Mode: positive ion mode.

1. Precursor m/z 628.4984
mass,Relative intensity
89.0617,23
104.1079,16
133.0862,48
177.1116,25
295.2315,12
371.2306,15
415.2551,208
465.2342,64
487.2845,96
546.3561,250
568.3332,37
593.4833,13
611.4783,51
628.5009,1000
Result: Likely formula C32H66O10 ([M+NH4]+, ion C32H70NO10+). tR 2.4 min.

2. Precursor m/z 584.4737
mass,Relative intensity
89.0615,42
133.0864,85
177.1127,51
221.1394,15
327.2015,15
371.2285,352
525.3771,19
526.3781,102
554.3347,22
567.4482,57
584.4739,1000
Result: Tentatively CCCCCCCCCCCCCCOCCOCCOCCOCCOCCOCCOCCOCCO or a related isomer (C30H62O9, [M+NH4]+). Class: Organooxygen compounds. tR 2.3 min.
Structure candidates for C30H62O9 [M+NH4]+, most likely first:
CCCCCCCCCCCCCCOCCOCCOCCOCCOCCOCCOCCOCCO 39%
CCCCCCCCCCCCC(C)OCCOCCOCCOCCOCCOCCOCCOCCO (in silico) 5%
none of these 56%
Fragment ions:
584.4739 precursor
567.4482 C30H63O9+ (loss of NH3)
371.2285 C16H35O9+
327.2015 C14H31O8+
221.1394 C10H21O5+
177.1127 C8H17O4+
133.0864 C6H13O3+

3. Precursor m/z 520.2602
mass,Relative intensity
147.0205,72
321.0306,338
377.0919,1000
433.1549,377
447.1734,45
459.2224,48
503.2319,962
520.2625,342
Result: Not annotated. tR 2.5 min.

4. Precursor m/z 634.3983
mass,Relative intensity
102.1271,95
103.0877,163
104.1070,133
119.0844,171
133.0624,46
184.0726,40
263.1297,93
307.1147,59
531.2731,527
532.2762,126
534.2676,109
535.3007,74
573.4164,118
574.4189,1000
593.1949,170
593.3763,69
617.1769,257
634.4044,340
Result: By mass alone: 104.1070 C5H14NO+, 103.0877 C4H11N2O+, 102.1271 C6H16N+. tR 2.2 min.

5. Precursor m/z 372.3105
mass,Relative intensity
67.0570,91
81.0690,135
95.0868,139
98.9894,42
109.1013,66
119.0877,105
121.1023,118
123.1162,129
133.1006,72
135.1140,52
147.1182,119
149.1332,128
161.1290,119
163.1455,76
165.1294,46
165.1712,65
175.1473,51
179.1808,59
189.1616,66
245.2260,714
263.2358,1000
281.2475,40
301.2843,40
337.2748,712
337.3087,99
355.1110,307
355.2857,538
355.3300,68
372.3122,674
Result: Tentative composition C21H42NO4+. A better scan would help confirm this. tR 2.3 min.
Fragment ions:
372.3122 precursor
355.2857 C21H39O4+ (loss of NH3)
337.2748 C21H37O3+ (loss of H2O + NH3)
281.2475 C18H33O2+ (loss of C3H9NO2)
245.2260 C18H29+
179.1808 C13H23+
149.1332 C11H17+
147.1182 C11H15+
133.1006 C10H13+
121.1023 C9H13+
109.1013 C8H13+

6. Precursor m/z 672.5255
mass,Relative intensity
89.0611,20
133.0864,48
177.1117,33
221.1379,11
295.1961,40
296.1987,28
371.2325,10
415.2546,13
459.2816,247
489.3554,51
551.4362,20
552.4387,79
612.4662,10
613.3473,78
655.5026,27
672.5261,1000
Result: Likely formula C34H70O11 ([M+NH4]+, ion C34H74NO11+). Class: Organooxygen compounds. tR 2.2 min.
Structure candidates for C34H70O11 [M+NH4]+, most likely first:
CCCCCCCCCCCCCCOCCOCCOCCOCCOCCOCCOCCOCCOCCOCCO 35%
CCCCCCCCCCCCC(C)OCCOCCOCCOCCOCCOCCOCCOCCOCCOCCO (in silico) 5%
none of these 60%
Fragment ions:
672.5261 precursor
655.5026 C34H71O11+ (loss of NH3)
612.4662 C31H66NO10+ (loss of C3H8O)
552.4387 C33H60O6+•
459.2816 C20H43O11+
415.2546 C18H39O10+
296.1987 C17H28O4+•
221.1379 C10H21O5+
177.1117 C8H17O4+
133.0864 C6H13O3+

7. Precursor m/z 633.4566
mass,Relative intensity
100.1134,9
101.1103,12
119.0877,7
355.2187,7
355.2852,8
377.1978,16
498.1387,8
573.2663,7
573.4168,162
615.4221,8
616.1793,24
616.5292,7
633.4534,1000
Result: Tentative composition C32H66NaO10+. Another ion of the same compound would help confirm this. tR 2.3 min.

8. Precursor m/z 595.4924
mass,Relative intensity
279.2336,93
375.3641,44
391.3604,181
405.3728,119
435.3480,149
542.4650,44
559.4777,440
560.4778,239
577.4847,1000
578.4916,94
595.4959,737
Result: Likely formula C36H66O6 ([M+H]+, ion C36H67O6+). tR 2.4 min.
Fragment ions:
595.4959 precursor
577.4847 C36H65O5+ (loss of H2O)
435.3480 C27H47O4+
405.3728 C27H49O2+
391.3604 C26H47O2+
375.3641 C26H47O+
279.2336 C18H31O2+

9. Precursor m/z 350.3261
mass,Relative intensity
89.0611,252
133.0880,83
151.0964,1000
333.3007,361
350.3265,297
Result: Tentatively 2-[2-(2-tridecoxyethoxy)ethoxy]ethanol, CCCCCCCCCCCCCOCCOCCOCCO or a related isomer (C19H40O4, [M+NH4]+). Class: Organooxygen compounds. tR 2.2 min.
Structure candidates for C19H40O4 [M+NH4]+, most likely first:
2-[2-(2-tridecoxyethoxy)ethoxy]ethanol, CCCCCCCCCCCCCOCCOCCOCCO 51%
none of these 49%
Fragment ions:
350.3265 precursor
333.3007 C19H41O4+ (loss of NH3)
151.0964 C6H15O4+

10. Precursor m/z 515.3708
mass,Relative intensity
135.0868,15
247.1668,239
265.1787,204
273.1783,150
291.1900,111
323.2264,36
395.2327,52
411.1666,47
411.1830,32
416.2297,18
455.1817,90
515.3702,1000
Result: Tentative composition C30H52NaO5+. A better scan would help confirm this. tR 2.2 min.

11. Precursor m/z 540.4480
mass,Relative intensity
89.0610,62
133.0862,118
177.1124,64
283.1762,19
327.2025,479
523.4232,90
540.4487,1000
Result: Likely formula C28H58O8 ([M+NH4]+, ion C28H62NO8+). tR 2.3 min.
Structure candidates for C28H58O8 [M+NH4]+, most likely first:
CCCCCCCCCCCCCCOCCOCCOCCOCCOCCOCCOCCO 26%
CCCCCCCCCCCCC(C)OCCOCCOCCOCCOCCOCCOCCO (in silico) 6%
none of these 68%
Fragment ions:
540.4487 precursor
523.4232 C28H59O8+ (loss of NH3)
327.2025 C14H31O8+
283.1762 C12H27O7+

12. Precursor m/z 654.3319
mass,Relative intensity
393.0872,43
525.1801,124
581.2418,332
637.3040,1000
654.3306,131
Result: [M+NH4]+ of C33H50O8P2; best candidate, uncertain: CC(C)(C)c1ccc(OP2(=O)OCC3(CO2)COP(=O)(Oc2ccc(C(C)(C)C)cc2C(C)(C)C)OC3)c(C(C)(C)C)c1. tR 2.5 min.
Structure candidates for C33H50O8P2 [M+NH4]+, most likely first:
CC(C)(C)c1ccc(OP2(=O)OCC3(CO2)COP(=O)(Oc2ccc(C(C)(C)C)cc2C(C)(C)C)OC3)c(C(C)(C)C)c1 63%
none of these 37%
Fragment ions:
654.3306 precursor
637.3040 C33H51O8P2+ (loss of NH3)
581.2418 C29H43O8P2+ (loss of C4H11N)
525.1801 C25H35O8P2+
393.0872 C15H23O8P2+

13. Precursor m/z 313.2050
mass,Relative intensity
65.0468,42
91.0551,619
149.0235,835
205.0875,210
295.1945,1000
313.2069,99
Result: Neutral losses: H2O to 295.1945. By mass alone: 91.0551 C7H7+. tR 2.2 min.

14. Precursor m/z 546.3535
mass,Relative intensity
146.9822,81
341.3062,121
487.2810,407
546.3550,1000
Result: Likely the lipid LPC 18:0 (C26H54NO7P, [M+Na]+). tR 2.2 min.
Fragment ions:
546.3550 precursor
487.2810 C23H45NaO7P+ (loss of C3H9N)
341.3062 C21H41O3+
146.9822 C2H5NaO4P+

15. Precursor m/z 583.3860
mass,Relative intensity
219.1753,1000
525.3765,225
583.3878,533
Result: Tentative composition C33H51N4O5+. tR 2.4 min.
Structure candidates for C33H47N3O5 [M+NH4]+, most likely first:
CC(C)(C)c1cc(Cn2c(=O)[nH]c(=O)n(Cc3cc(C(C)(C)C)c(O)c(C(C)(C)C)c3)c2=O)cc(C(C)(C)C)c1O 46%
none of these 54%
Fragment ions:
583.3878 precursor
219.1753 C15H23O+

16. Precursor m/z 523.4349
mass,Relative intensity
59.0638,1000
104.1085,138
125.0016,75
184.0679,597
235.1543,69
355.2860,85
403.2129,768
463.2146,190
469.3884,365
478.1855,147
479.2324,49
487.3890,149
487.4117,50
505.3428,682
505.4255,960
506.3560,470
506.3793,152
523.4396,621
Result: Tentative composition C32H59O5+. A better scan would help confirm this. tR 2.3 min.

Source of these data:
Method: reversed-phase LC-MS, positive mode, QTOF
Run type: pooled QC
Data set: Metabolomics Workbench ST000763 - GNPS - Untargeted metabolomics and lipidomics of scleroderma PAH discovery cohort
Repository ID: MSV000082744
